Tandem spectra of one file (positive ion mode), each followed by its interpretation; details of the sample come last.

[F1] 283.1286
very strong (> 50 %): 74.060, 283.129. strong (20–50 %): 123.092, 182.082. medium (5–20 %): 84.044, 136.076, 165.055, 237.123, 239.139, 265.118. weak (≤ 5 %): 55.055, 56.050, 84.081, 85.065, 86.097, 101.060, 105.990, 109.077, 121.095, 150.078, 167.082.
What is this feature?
[M+H]+ of C13H18N2O5; probably Thr-Tyr, CC(O)C(N)C(=O)NC(Cc1ccc(O)cc1)C(=O)O or a near isomer. Class: Carboxylic acids and derivatives. tR 25 s.
Peak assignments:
283.129 C13H19N2O5+ precursor
265.118 C13H17N2O4+ (loss of H2O)
239.139 C12H19N2O3+ (loss of CO2)
237.123 C12H17N2O3+ (loss of CH2O2)
182.082 C9H12NO3+ (loss of C4H7NO2)
167.082 C8H11N2O2+ (loss of C5H8O3)
165.055 C9H9O3+ (loss of C4H10N2O2)
136.076 C8H10NO+ (loss of C5H9NO4)
123.092 C7H11N2+ (loss of C6H8O5)
109.077 C6H9N2+ (loss of C7H10O5)
101.060 C5H9O2+ (loss of C8H10N2O3)
86.097 C5H12N+ (loss of C8H7NO5)
85.065 C5H9O+ (loss of C8H10N2O4)
84.081 C5H10N+ (loss of C8H9NO5)
84.044 C4H6NO+ (loss of C9H13NO4)
74.060 C3H8NO+
56.050 C3H6N+
Possible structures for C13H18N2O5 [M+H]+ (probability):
0.74 Thr-Tyr, CC(O)C(N)C(=O)NC(Cc1ccc(O)cc1)C(=O)O
0.26 none of these

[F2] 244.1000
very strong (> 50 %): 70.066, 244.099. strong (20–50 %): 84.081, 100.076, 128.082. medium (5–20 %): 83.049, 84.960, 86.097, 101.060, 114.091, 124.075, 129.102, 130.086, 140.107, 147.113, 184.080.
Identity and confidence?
Tentative composition C11H18NO3S+. Another ion of the same compound would help confirm this. tR 27 s.
Peak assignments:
244.099 C11H18NO3S+ precursor
184.080 C9H14NOS+ (loss of C2H4O2)
140.107 C8H14NO+ (loss of C3H4O2S)
124.075 C7H10NO+ (loss of C4H8O2S)
114.091 C6H12NO+ (loss of C5H6O2S)
101.060 C5H9O2+ (loss of C6H9NOS)
100.076 C5H10NO+ (loss of C6H8O2S)
86.097 C5H12N+ (loss of C6H6O3S)
84.081 C5H10N+ (loss of C6H8O3S)
83.049 C5H7O+ (loss of C6H11NO2S)
70.066 C4H8N+ (loss of C7H10O3S)

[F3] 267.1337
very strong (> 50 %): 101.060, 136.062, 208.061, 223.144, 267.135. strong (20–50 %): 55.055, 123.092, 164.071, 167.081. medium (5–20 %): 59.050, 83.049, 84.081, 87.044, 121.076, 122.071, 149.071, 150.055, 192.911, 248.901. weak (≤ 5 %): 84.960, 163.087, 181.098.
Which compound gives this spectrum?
Tentative composition C13H19N2O4+. Another ion of the same compound would help confirm this. tR 24 s.
Peak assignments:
267.135 C13H19N2O4+ precursor
223.144 C12H19N2O2+ (loss of CO2)
208.061 C10H10NO4+ (loss of C3H9N)
167.081 C8H11N2O2+ (loss of C5H8O2)
164.071 C9H10NO2+ (loss of C4H9NO2)
163.087 C9H11N2O+ (loss of C4H8O3)
150.055 C8H8NO2+ (loss of C5H11NO2)
149.071 C8H9N2O+ (loss of C5H10O3)
123.092 C7H11N2+ (loss of C6H8O4)
121.076 C7H9N2+ (loss of C6H10O4)
101.060 C5H9O2+ (loss of C8H10N2O2)
87.044 C4H7O2+ (loss of C9H12N2O2)
84.081 C5H10N+ (loss of C8H9NO4)
83.049 C5H7O+ (loss of C8H12N2O3)
59.050 C3H7O+
55.055 C4H7+

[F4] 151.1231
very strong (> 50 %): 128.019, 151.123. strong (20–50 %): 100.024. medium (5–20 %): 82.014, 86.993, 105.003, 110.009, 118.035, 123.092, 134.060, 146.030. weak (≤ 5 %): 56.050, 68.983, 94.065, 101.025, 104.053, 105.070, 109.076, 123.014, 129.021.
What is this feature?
Ion formula C9H15N2+; adduct and structure open. This scan alone may not settle the call. tR 24 s.

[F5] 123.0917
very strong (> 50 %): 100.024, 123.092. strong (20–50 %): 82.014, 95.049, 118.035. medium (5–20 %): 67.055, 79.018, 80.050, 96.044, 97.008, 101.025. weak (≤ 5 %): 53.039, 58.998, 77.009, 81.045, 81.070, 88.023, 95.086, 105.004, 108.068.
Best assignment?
Tentative composition C7H11N2+. This scan alone may not settle the call. Some main peaks are unassigned, so the spectrum may be mixed. tR 26 s.

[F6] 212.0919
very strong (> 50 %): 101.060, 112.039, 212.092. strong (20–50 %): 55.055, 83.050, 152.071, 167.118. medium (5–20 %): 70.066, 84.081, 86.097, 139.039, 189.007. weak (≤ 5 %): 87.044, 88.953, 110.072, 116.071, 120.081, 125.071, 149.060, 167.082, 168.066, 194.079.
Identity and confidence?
Likely formula C10H13NO4 ([M+H]+, ion C10H14NO4+). tR 26 s.
Peak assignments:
212.092 C10H14NO4+ precursor
168.066 C8H10NO3+ (loss of C2H4O)
152.071 C8H10NO2+ (loss of C2H4O2)
149.060 C9H9O2+ (loss of CH5NO2)
139.039 C7H7O3+ (loss of C3H7NO)
120.081 C8H10N+ (loss of C2H4O4)
116.071 C5H10NO2+ (loss of C5H4O2)
112.039 C5H6NO2+ (loss of C5H8O2)
101.060 C5H9O2+ (loss of C5H5NO2)
87.044 C4H7O2+ (loss of C6H7NO2)
84.081 C5H10N+ (loss of C5H4O4)
83.050 C5H7O+ (loss of C5H7NO3)
70.066 C4H8N+ (loss of C6H6O4)
55.055 C4H7+ (loss of C6H7NO4)

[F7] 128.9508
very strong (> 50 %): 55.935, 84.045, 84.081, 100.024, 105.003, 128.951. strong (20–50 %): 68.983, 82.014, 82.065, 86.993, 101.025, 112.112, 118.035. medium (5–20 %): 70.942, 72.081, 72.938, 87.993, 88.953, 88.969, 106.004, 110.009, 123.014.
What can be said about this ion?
No confident match or formula. tR 24 s.

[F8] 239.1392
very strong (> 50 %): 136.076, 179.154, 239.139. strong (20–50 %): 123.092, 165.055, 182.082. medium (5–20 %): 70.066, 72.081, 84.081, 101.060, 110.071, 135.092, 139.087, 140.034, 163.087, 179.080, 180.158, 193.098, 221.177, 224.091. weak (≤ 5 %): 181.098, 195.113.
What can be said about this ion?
Likely formula C12H18N2O3 ([M+H]+, ion C12H19N2O3+). tR 24 s.
Peak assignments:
239.139 C12H19N2O3+ precursor
195.113 C10H15N2O2+ (loss of C2H4O)
193.098 C10H13N2O2+ (loss of C2H6O)
182.082 C9H12NO3+ (loss of C3H7N)
181.098 C9H13N2O2+ (loss of C3H6O)
165.055 C9H9O3+ (loss of C3H10N2)
163.087 C9H11N2O+ (loss of C3H8O2)
140.034 C6H6NO3+ (loss of C6H13N)
139.087 C7H11N2O+ (loss of C5H8O2)
136.076 C8H10NO+ (loss of C4H9NO2)
135.092 C8H11N2+ (loss of C4H8O3)
123.092 C7H11N2+ (loss of C5H8O3)
101.060 C5H9O2+ (loss of C7H10N2O)
84.081 C5H10N+ (loss of C7H9NO3)
72.081 C4H10N+ (loss of C8H9NO3)
70.066 C4H8N+ (loss of C8H11NO3)
Possible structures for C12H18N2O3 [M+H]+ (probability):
0.37 NCCCNC(Cc1ccc(O)cc1)C(=O)O
0.63 none of these

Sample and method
Source: Rattus norvegicus
Instrument: Q Exactive
Preparation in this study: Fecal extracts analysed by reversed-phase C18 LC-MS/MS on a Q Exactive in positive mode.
Treatment: control diet
Material: feces
Setting: chronic disruption of rhythms
Dataset: ONR Primary - Rat - fecal
Tags: ONR, Stool, metabolomics, sleep, GNPS
Repository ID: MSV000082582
